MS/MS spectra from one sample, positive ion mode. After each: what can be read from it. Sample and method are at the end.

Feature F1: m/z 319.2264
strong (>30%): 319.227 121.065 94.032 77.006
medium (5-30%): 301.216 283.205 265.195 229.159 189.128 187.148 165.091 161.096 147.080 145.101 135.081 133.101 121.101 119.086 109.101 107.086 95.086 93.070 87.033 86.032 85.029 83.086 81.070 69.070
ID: Composition C20H31O3+; not identified further. (p = 0.91). Eluted at 4.0 min.

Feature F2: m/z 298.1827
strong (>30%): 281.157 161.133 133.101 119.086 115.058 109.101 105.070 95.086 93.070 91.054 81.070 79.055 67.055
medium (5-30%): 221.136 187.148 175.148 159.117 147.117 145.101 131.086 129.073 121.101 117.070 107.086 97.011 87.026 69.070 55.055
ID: Ranked ion formulas (unconfirmed): C16H28NO2S+ (score 0.87, explains 100%). Assuming C16H28NO2S+: fragment formulas: 161.133 C12H17+, 119.086 C9H11+, 105.070 C8H9+, 95.086 C7H11+. Losses from the precursor: NH3 to 281.157. Eluted at 4.0 min.

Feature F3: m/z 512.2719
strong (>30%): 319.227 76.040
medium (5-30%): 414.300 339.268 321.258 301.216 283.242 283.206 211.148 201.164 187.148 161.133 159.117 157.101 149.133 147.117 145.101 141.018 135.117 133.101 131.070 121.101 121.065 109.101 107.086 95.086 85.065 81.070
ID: Fragments with one fitting formula: 159.117 C12H15+, 133.101 C10H13+, 85.065 C5H9O+, 81.070 C6H9+, 76.040 C2H6NO2+. Eluted at 4.0 min.

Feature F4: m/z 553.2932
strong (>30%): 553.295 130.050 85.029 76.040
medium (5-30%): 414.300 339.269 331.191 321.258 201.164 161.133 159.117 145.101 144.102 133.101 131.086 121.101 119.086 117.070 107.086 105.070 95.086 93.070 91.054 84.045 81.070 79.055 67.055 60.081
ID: Fragments with one fitting formula: 130.050 C5H8NO3+, 119.086 C9H11+, 91.054 C7H7+, 85.029 C4H5O2+, 76.040 C2H6NO2+. Eluted at 4.0 min.

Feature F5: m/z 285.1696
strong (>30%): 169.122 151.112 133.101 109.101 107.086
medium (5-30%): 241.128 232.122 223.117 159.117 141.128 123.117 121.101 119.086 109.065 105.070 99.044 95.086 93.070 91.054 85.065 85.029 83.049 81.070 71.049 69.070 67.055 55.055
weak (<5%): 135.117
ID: Tentative composition C15H25O5+. (p = 0.59). Eluted at 4.0 min.

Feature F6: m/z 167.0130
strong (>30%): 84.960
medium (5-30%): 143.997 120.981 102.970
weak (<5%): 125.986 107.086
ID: Likely inorganic or metal-containing ion. (p = 0.80). Eluted at 4.0 min.

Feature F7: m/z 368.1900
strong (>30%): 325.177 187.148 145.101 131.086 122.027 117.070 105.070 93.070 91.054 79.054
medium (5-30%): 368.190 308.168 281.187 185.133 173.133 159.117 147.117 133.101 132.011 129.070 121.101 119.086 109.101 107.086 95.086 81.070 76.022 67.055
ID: Assigned ions: 187.148 C14H19+, 131.086 C10H11+, 122.027 C3H8NO2S+, 117.070 C9H9+. Likely formula C19H29NO4S ([M+H]+, ion C19H30NO4S+). (p = 0.81). Eluted at 4.0 min.

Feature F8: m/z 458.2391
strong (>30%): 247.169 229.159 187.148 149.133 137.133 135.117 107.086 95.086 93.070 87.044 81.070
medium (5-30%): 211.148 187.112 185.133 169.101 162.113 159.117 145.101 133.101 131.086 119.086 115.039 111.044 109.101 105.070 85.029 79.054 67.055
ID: Peaks explained: 247.169 C16H23O2+, 187.148 C14H19+, 135.117 C10H15+, 95.086 C7H11+, 93.070 C7H9+, 81.070 C6H9+. Tentative composition C22H36NO9+. (p = 0.63). Eluted at 4.0 min.

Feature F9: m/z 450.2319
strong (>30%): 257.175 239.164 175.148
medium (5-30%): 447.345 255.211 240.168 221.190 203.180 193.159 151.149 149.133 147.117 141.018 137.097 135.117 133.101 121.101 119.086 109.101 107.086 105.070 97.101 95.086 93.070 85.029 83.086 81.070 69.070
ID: Ranked ion formulas (unconfirmed): C20H36NO10+ (score 0.38, explains 96%). Fragments with one fitting formula: 151.149 C11H19+, 133.101 C10H13+, 109.101 C8H13+, 95.086 C7H11+, 81.070 C6H9+. Eluted at 4.0 min.

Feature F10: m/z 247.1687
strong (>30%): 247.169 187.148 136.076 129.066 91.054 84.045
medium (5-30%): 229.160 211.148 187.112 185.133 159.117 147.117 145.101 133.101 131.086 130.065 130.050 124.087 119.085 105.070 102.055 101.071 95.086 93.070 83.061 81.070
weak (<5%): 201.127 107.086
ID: Tentative composition C16H23O2+. Eluted at 4.0 min.

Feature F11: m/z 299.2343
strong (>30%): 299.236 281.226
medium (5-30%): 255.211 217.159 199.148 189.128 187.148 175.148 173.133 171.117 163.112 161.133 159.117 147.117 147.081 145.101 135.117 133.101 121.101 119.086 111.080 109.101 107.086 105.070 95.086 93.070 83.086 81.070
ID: Fragments with one fitting formula: 161.133 C12H17+, 147.117 C11H15+, 135.117 C10H15+, 95.086 C7H11+, 81.070 C6H9+. Eluted at 4.0 min.

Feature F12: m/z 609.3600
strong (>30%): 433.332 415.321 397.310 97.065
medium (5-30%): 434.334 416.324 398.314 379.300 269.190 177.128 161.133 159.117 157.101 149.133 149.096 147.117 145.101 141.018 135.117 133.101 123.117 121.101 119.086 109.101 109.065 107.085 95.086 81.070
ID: Main product ions: 433.332 C27H45O4+, 415.321 C27H43O3+. Likely formula C33H52O10 ([M+H]+, ion C33H53O10+). Class: Steroids and steroid derivatives. (p = 0.89). Eluted at 4.1 min.

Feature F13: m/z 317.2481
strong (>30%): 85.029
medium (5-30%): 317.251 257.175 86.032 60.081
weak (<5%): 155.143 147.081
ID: Tentative composition C21H33O2+. This scan alone may not settle the call. (p = 0.79). Eluted at 4.1 min.
Structure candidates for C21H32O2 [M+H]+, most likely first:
- 5beta-pregnan-3,20-dione, CC(=O)C1CCC2C3CCC4CC(=O)CCC4(C)C3CCC12C 23%
- CC12CCCCC1CCC1C2CCC2(C)C3CCC12OCC3=O 8%
- CC(=O)C1CC(=O)C2C3CCC4CCCCC4(C)C3CCC12C 7%
- CC12CCCCC1CCC1C2CCC2(C)C(C(=O)C=O)CCC12 5%
- not listed 57%

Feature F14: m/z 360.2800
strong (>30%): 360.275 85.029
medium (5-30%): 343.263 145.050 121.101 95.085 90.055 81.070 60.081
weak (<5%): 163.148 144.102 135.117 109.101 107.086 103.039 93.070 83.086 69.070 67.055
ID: Fragments with one fitting formula: 95.085 C7H11+, 90.055 C3H8NO2+, 85.029 C4H5O2+, 81.070 C6H9+, 60.081 C3H10N+. Eluted at 4.1 min.

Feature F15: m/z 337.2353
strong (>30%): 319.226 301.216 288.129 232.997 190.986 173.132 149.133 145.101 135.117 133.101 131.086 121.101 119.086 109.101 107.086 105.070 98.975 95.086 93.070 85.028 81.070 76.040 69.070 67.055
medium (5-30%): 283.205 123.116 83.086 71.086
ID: Tentative composition C20H33O4+. This scan alone may not settle the call. (p = 0.82). Eluted at 4.1 min.
Structure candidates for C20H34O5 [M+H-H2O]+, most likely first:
- alprostadil, CCCCCC(O)C=CC1C(O)CC(=O)C1CCCCCCC(=O)O 16%
- 6-beta-Prostaglandin I1, CCCCCC(O)C=CC1C(O)CC2OC(CCCCC(=O)O)CC21 3%
- not listed 81%

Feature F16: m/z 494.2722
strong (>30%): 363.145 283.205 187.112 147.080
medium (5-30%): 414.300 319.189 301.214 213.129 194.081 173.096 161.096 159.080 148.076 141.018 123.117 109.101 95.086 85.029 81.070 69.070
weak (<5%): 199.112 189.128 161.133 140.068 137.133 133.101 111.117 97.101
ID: Ranked ion formulas (unconfirmed): C26H40NO8+ (score 0.13, explains 93%). Fragments with one fitting formula: 123.117 C9H15+, 109.101 C8H13+, 95.086 C7H11+, 85.029 C4H5O2+, 81.070 C6H9+. Eluted at 4.1 min.

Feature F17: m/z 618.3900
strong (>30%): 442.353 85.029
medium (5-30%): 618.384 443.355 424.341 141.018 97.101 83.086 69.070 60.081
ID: Fragments with one fitting formula: 97.101 C7H13+, 85.029 C4H5O2+, 83.086 C6H11+, 69.070 C5H9+, 60.081 C3H10N+. Eluted at 4.1 min.

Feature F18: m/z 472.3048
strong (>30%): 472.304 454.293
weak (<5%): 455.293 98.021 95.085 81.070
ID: Main product ions: 454.293 C26H41NNaO4+, 98.021 C2H5NNaO2+, 95.085 C7H11+. Likely Glycoursodeoxycholic acid, CC(CCC(=O)NCC(=O)O)C1CCC2C3C(O)CC4CC(O)CCC4(C)C3CCC12C or a close isomer (C26H43NO5, [M+Na]+). Class: Steroids and steroid derivatives. (p = 0.78). Eluted at 4.1 min.
Structure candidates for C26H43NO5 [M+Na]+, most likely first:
- Glycoursodeoxycholic acid, CC(CCC(=O)NCC(=O)O)C1CCC2C3C(O)CC4CC(O)CCC4(C)C3CCC12C 21%
- Glycohyodeoxycholic acid, CC(CCC(=O)NCC(=O)O)C1CCC2C3CC(O)C4CC(O)CCC4(C)C3CCC12C 7%
- glycodeoxycholic acid, CC(CCC(=O)NCC(=O)O)C1CCC2C3CCC4CC(O)CCC4(C)C3CC(O)C12C 6%
- not listed 66%

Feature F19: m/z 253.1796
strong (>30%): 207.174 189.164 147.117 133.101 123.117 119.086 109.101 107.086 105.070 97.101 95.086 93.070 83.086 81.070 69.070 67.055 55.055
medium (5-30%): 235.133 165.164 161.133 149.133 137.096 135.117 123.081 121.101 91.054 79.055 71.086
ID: Composition C15H25O3+; not identified further. This scan alone may not settle the call. (p = 0.97). Eluted at 4.1 min.

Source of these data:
Organism: Homo sapiens
Mass spectrometer: Q Exactive
Study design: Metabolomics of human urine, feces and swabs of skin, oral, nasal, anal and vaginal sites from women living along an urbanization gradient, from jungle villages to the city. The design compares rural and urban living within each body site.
Sample: material: urine; method: C18 positive ESI, Q Exactive; clinical group: healthy; extract: methanol
Project: Amerindians UrbanizationGradient
